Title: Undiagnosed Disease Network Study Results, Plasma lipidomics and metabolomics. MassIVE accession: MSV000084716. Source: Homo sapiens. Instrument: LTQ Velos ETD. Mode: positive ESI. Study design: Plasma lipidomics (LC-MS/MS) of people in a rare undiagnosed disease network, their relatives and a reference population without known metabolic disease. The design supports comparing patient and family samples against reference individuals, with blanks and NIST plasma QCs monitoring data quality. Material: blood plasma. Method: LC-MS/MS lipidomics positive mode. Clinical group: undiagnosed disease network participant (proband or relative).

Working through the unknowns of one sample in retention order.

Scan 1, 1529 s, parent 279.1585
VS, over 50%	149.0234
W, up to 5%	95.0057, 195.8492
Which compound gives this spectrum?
Likely formula C16H22O4 ([M+H]+, ion C16H23O4+). Class: Benzene and substituted derivatives.
Chance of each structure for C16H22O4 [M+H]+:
  Dibutyl phthalate, CCCCOC(=O)c1ccccc1C(=O)OCCCC: 27%
  Diisobutyl phthalate, CC(C)COC(=O)c1ccccc1C(=O)OCC(C)C: 7%
  Octyl hydrogen phthalate, CCCCCCCCOC(=O)c1ccccc1C(=O)O: 6%
  none of these: 60%
Fragment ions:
  149.0234 C8H5O3+ (C8H18O lost)

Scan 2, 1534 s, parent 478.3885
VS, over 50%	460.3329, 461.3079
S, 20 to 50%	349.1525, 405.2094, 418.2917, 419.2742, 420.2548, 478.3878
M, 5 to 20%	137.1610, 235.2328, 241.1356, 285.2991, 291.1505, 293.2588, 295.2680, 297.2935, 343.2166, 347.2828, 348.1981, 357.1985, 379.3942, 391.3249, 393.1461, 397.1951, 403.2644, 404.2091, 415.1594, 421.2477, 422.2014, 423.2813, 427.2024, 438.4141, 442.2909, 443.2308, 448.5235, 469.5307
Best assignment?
Best ion formula, uncertain: C29H52NO4+. Much of the strong signal is not assigned to this ion.

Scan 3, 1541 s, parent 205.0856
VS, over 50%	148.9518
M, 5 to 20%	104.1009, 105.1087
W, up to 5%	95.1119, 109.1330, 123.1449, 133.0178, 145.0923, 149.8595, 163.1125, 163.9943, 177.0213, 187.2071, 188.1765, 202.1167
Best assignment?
Best ion formula, uncertain: C12H13O3+. This scan alone may not settle the call. Much of the strong signal is not assigned to this ion.

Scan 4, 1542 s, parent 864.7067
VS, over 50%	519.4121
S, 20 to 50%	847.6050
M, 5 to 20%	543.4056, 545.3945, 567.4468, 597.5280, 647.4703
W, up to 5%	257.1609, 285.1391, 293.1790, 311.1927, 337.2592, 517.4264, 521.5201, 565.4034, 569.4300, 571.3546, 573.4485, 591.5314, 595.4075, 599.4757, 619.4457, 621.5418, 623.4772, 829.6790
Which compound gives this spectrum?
Best ion formula, uncertain: C55H94NO6+.

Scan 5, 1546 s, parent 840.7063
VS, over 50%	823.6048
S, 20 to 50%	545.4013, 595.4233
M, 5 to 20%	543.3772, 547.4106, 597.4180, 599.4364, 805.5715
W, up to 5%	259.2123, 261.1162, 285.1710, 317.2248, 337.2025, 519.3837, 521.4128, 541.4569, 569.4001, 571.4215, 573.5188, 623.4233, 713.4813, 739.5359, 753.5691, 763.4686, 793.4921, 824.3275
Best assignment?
Best ion formula, uncertain: C53H94NO6+. This scan alone may not settle the call. Much of the strong signal is not assigned to this ion.

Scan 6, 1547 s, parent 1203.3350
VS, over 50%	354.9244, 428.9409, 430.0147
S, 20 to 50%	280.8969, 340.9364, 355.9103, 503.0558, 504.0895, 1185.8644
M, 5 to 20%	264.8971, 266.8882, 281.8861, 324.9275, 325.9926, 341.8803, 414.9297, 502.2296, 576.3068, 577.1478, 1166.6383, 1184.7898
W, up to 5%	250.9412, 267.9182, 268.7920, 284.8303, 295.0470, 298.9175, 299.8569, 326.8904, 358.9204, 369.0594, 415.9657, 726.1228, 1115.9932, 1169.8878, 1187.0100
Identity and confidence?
Reads as siloxane background ion. This scan alone may not settle the call.

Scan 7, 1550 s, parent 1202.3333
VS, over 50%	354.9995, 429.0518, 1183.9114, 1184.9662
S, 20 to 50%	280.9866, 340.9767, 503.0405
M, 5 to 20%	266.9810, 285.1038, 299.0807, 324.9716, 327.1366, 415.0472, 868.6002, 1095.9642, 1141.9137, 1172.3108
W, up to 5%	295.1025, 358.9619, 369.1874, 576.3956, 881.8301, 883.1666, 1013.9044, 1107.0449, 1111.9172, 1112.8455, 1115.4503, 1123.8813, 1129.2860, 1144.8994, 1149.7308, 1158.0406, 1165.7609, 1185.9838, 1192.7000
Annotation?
Reads as siloxane background ion. This scan alone may not settle the call.

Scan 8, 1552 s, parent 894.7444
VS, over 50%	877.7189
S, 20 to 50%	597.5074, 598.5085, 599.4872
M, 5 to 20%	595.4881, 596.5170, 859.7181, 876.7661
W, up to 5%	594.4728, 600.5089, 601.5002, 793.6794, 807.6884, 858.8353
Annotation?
Ion formula C57H98NO6+; adduct and structure open. The selected precursor is its M+2 isotope peak.

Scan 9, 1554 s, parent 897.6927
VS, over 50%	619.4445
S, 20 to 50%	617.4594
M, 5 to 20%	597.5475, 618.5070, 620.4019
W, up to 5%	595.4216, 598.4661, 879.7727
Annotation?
Ion formula C57H94NaO6+; adduct and structure open. This scan alone may not settle the call.

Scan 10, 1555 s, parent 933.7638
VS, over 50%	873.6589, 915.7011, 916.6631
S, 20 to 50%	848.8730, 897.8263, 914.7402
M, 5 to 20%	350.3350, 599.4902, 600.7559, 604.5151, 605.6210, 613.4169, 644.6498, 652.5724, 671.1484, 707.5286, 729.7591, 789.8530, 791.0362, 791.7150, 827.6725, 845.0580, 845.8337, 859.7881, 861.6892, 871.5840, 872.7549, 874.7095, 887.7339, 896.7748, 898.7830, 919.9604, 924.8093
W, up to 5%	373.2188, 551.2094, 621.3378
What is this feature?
Best ion formula, uncertain: C59H101N2O6+. This ion alone may not settle the call.

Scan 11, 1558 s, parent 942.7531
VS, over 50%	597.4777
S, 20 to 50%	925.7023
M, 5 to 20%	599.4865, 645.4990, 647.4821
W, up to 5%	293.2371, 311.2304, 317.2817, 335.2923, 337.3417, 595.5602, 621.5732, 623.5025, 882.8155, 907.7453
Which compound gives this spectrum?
Best ion formula, uncertain: C61H100NO6+. This scan alone may not settle the call.

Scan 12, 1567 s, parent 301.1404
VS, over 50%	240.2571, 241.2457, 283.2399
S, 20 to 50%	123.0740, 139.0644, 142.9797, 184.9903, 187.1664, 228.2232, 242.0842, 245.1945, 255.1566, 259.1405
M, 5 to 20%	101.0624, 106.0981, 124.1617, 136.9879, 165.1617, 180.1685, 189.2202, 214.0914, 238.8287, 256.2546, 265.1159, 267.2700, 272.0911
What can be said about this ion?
Best ion formula, uncertain: C16H22NaO4+. This scan alone may not settle the call.

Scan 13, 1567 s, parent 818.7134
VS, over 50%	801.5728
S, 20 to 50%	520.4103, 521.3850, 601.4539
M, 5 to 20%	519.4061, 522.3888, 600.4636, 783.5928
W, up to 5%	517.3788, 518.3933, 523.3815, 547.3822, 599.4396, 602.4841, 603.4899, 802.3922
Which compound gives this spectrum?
Best ion formula, uncertain: C51H94NO6+. The selected precursor is its M+2 isotope peak.

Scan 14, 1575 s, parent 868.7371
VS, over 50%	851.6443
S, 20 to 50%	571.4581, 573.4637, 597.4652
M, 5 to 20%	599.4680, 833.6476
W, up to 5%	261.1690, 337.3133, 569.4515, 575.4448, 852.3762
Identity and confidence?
Best ion formula, uncertain: C55H98NO6+. Much of the strong signal is not assigned to this ion.

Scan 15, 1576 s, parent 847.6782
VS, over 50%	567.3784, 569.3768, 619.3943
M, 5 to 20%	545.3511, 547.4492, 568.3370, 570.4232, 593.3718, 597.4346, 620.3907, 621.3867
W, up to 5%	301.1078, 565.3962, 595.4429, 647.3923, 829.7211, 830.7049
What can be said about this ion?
Ion formula C53H92NaO6+; adduct and structure open. This scan alone may not settle the call.

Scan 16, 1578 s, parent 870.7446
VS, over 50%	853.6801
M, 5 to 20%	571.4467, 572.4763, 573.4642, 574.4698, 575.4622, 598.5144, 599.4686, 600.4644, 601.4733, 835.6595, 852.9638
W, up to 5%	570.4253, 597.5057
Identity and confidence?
Best ion formula, uncertain: C55H98NO6+. The selected precursor is its M+2 isotope peak.
